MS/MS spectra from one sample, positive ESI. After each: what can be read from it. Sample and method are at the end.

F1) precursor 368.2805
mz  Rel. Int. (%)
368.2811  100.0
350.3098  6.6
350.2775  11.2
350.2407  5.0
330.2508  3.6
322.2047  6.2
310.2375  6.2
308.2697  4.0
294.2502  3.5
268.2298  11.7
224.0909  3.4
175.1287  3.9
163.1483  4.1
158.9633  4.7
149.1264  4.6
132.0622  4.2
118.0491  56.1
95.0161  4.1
Low-mass fragments fit 118.0491 C4H8NO3+. It comes off at 5.1 min.

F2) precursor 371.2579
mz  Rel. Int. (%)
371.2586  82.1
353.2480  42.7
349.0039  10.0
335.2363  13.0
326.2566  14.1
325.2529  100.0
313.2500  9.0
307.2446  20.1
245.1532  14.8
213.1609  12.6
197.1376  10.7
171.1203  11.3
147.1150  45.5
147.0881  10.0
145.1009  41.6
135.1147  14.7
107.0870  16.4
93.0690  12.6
The ion is C24H35O3+. May be an in-source fragment. It comes off at 5.1 min.

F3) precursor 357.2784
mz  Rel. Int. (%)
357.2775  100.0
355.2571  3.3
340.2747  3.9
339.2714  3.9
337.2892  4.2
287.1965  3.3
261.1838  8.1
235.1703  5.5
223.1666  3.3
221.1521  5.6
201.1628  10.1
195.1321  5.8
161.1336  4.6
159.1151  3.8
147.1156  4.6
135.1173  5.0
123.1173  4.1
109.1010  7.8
The ion is C24H37O2+. It comes off at 5.0 min.

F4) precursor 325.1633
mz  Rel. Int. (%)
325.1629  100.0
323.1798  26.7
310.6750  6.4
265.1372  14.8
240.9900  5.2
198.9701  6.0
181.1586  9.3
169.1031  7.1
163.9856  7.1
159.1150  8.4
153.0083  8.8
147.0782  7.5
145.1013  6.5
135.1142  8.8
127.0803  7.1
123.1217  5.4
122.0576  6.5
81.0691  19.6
Best ion formula, uncertain: C15H26NaO6+. A better scan would help confirm this. It comes off at 5.0 min.

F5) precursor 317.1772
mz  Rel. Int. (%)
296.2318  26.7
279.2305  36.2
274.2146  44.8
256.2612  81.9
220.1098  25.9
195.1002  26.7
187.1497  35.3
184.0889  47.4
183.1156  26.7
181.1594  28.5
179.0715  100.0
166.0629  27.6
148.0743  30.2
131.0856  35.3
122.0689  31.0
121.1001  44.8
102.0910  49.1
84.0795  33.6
Low-mass fragments fit 131.0856 C10H11+, 102.0910 C5H12NO+. It comes off at 4.9 min.

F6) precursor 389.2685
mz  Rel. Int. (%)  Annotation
389.2695  11.2  C24H37O4+ (precursor)
373.2650  4.7
372.2621  20.5
371.2579  100.0  C24H35O3+
370.3007  5.3
354.2519  3.4
353.2486  16.0
335.2390  7.3
326.2572  6.9
325.2522  45.7  C23H33O+
307.2392  5.2
243.1400  4.1
213.1637  8.7  C16H21+
211.1456  3.5
199.1507  4.3
171.1145  4.5
147.1171  15.2  C11H15+
145.1023  8.2
[M+H]+ of C24H36O4; best candidate, uncertain: 3,12-Diketocholanic acid, CC(CCC(=O)O)C1CCC2C3CCC4CC(=O)CCC4(C)C3CC(=O)C12C. A better scan would help confirm this. Estimated probability 0.52. It comes off at 5.1 min.
Candidates for C24H36O4 [M+H]+, with the chance of each: 3,12-Diketocholanic acid, CC(CCC(=O)O)C1CCC2C3CCC4CC(=O)CCC4(C)C3CC(=O)C12C, p=52% | 3,11-Dioxo-5beta-cholan-24-oic Acid, CC(CCC(=O)O)C1CCC2C3CCC4CC(=O)CCC4(C)C3C(=O)CC12C, p=3% | 7,12-Dioxo-5beta-cholan-24-oic acid, CC(CCC(=O)O)C1CCC2C3C(=O)CC4CCCCC4(C)C3CC(=O)C12C, p=3% | not listed, p=42%

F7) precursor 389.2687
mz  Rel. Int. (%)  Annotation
389.2659  13.8  C24H37O4+ (precursor)
373.2725  9.0
372.2614  15.1
371.2581  100.0  C24H35O3+
370.2964  11.3
354.2515  5.0
353.2463  15.9  C24H33O2+
335.2334  6.5
326.2540  11.5
325.2527  40.1  C23H33O+
313.1968  4.4
309.2526  4.1
307.2412  6.7  C23H31+
197.1361  4.7
185.1252  4.2
169.1011  4.6  C13H13+
147.1172  10.7  C11H15+
95.0845  4.9  C7H11+
Tentatively 3,12-Diketocholanic acid, CC(CCC(=O)O)C1CCC2C3CCC4CC(=O)CCC4(C)C3CC(=O)C12C or a related isomer (C24H36O4, [M+H]+). Estimated probability 0.50. It comes off at 5.1 min.
Candidates for C24H36O4 [M+H]+, with the chance of each: 3,12-Diketocholanic acid, CC(CCC(=O)O)C1CCC2C3CCC4CC(=O)CCC4(C)C3CC(=O)C12C, p=32% | 7,12-Dioxo-5beta-cholan-24-oic acid, CC(CCC(=O)O)C1CCC2C3C(=O)CC4CCCCC4(C)C3CC(=O)C12C, p=5% | not listed, p=63%

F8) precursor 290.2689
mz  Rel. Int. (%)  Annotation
290.2694  100.0  C16H36NO3+ (precursor)
288.2507  2.4
288.1577  1.0
281.1328  0.6
271.1671  0.7
243.2518  2.5
242.2482  12.3  C15H32NO+
228.2359  0.8
217.1971  0.5
122.0803  0.9  C4H12NO3+
88.0769  0.6
Likely formula C16H35NO3 ([M+H]+, ion C16H36NO3+). A better scan would help confirm this. Estimated probability 0.71. It comes off at 5.0 min.

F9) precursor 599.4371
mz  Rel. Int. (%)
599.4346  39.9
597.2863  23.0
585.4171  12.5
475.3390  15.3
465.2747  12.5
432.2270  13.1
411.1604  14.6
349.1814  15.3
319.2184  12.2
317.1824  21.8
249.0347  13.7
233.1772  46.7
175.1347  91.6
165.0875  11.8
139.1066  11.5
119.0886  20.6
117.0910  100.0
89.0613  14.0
[M+H]+ of C30H62O11; best candidate, uncertain: PPG (10), CC(O)COC(C)COC(C)COC(C)COC(C)COC(C)COC(C)COC(C)COC(C)COC(C)CO. Some main peaks are unassigned, so the spectrum may be mixed. It comes off at 5.0 min.

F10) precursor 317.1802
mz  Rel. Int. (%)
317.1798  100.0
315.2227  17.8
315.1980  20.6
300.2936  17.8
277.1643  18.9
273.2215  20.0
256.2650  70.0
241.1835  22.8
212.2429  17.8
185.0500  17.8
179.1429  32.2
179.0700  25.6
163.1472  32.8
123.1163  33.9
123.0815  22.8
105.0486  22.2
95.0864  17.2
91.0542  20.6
Low-mass fragments fit 91.0542 C7H7+. Commonly read as 91.0542 (benzyl or tropylium), though other structures fit. It comes off at 5.0 min.

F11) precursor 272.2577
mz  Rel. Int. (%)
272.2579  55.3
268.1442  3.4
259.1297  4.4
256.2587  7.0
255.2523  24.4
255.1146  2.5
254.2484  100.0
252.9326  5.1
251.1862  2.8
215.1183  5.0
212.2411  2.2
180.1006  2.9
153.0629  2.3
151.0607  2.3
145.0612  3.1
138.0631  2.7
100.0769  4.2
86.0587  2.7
The ion is C16H34NO2+. A better scan would help confirm this. It comes off at 4.9 min.

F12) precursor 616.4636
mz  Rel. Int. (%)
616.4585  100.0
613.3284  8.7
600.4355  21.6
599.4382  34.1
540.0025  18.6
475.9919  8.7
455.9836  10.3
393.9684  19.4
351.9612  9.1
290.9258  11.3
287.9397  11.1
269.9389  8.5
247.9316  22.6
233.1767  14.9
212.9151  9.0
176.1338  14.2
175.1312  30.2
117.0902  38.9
Best ion formula, uncertain: C30H66NO11+. A better scan would help confirm this. It comes off at 5.0 min.

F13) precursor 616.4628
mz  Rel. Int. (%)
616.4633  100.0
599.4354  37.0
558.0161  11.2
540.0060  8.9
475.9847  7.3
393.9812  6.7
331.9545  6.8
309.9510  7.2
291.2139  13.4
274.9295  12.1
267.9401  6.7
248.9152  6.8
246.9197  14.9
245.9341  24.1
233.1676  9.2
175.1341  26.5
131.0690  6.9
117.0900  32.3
Best ion formula, uncertain: C30H66NO11+. A better scan would help confirm this. It comes off at 5.0 min.

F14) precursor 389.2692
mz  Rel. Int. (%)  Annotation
389.2743  6.5
372.2638  18.4
371.2583  100.0  C24H35O3+
370.2973  4.4
354.2466  3.4
353.2463  19.5  C24H33O2+
335.2416  6.3
326.2584  8.8
325.2529  35.1
307.2391  5.2
213.1661  4.8
199.1481  5.0  C15H19+
165.1299  2.5
161.1356  2.8
159.1177  3.2
157.1022  2.6
147.1163  10.2  C11H15+
145.0988  7.7
Tentatively 3,12-Diketocholanic acid, CC(CCC(=O)O)C1CCC2C3CCC4CC(=O)CCC4(C)C3CC(=O)C12C or a related isomer (C24H36O4, [M+H]+). Estimated probability 0.51. It comes off at 5.1 min.
Candidates for C24H36O4 [M+H]+, with the chance of each: 3,12-Diketocholanic acid, CC(CCC(=O)O)C1CCC2C3CCC4CC(=O)CCC4(C)C3CC(=O)C12C, p=32% | 7,12-Dioxo-5beta-cholan-24-oic acid, CC(CCC(=O)O)C1CCC2C3C(=O)CC4CCCCC4(C)C3CC(=O)C12C, p=5% | not listed, p=63%

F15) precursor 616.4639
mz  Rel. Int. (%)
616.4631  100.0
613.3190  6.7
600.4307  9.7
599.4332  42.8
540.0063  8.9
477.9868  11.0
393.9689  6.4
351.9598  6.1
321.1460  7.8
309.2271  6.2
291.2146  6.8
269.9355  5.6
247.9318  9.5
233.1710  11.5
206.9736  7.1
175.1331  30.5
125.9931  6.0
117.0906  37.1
Best ion formula, uncertain: C30H66NO11+. It comes off at 5.0 min.

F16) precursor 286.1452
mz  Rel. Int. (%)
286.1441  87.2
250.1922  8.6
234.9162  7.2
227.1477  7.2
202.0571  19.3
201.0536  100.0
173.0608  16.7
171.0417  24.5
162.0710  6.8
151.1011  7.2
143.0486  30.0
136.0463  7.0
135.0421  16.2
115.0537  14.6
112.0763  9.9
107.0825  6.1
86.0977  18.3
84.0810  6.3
Low-mass fragments fit 115.0537 C9H7+, 84.0810 C5H10N+. It comes off at 5.0 min.

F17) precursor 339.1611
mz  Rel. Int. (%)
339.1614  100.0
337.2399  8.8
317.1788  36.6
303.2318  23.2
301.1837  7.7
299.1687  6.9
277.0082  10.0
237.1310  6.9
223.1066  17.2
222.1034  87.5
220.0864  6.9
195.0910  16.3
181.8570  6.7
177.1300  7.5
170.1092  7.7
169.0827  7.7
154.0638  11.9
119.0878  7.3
Best ion formula, uncertain: C22H19N4+. A better scan would help confirm this. It comes off at 5.0 min.

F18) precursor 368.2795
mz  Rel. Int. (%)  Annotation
368.2779  100.0  C21H38NO4+ (precursor)
360.1718  3.4
358.2248  4.2
350.2750  3.0
310.2342  6.6
308.9458  2.2
308.2610  2.4
307.1844  2.3
268.2243  12.3
241.1933  2.3
231.1356  2.5
223.2197  2.4
222.2249  5.3
143.0954  2.6
125.0568  2.8
124.1210  2.4
118.0491  41.3  C4H8NO3+
117.0735  2.9
Best ion formula, uncertain: C21H38NO4+. Estimated probability 0.82. It comes off at 5.0 min.

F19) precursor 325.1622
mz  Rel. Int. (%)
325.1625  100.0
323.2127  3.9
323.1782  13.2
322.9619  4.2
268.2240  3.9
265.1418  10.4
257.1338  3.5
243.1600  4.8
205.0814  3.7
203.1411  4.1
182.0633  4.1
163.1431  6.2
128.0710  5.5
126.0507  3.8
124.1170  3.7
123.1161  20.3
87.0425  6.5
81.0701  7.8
Best ion formula, uncertain: C15H26NaO6+. It comes off at 5.0 min.

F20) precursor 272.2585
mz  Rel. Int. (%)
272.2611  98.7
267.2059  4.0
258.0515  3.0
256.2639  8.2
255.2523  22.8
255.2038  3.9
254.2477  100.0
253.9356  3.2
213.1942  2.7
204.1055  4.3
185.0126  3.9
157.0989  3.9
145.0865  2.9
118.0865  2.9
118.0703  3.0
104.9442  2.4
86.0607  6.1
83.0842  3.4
Tentative formulas, best first: C16H34NO2+ 0.64. If right, neutral C16H33NO2, [M+H]+. Assuming C16H34NO2+: fragments: 254.2477 C16H32NO+, 86.0607 C4H8NO+. Neutral losses: H2O to 254.2477. It comes off at 4.9 min.

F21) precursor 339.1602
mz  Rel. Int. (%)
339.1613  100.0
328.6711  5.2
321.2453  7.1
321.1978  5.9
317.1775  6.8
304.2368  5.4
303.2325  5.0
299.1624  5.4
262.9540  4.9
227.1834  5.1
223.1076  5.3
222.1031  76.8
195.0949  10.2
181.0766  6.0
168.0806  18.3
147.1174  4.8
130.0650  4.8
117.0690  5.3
Likely formula C22H18N4 ([M+H]+, ion C22H19N4+). It comes off at 4.9 min.

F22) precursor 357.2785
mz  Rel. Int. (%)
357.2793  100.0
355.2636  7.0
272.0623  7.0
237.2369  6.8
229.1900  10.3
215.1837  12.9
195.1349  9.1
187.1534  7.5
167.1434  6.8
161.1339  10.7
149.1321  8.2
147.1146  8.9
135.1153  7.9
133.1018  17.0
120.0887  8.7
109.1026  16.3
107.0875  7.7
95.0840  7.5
Best ion formula, uncertain: C24H37O2+. It comes off at 5.0 min.

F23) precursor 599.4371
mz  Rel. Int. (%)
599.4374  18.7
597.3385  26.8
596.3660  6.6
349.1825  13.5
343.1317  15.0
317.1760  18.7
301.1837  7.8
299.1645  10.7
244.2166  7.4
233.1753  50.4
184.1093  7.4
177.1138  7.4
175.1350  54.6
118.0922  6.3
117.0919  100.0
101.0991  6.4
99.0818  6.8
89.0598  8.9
The ion is C30H63O11+. It comes off at 5.0 min.

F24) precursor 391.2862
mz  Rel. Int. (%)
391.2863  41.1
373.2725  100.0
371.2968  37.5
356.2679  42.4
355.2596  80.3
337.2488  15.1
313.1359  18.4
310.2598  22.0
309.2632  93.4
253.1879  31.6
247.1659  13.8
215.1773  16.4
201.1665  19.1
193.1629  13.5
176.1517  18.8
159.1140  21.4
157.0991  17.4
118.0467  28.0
Unknown. It comes off at 5.1 min.

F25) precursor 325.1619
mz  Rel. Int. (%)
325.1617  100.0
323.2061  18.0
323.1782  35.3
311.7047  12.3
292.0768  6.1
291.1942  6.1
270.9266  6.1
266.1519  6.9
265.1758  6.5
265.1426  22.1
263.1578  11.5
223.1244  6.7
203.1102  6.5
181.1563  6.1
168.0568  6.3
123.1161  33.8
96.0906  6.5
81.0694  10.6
Best ion formula, uncertain: C15H26NaO6+. A better scan would help confirm this. It comes off at 5.0 min.

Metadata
Source: Homo sapiens
MS platform: maXis
Study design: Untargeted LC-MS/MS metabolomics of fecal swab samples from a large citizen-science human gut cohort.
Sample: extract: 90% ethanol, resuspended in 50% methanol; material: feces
Title: AmericanGut3K dataset
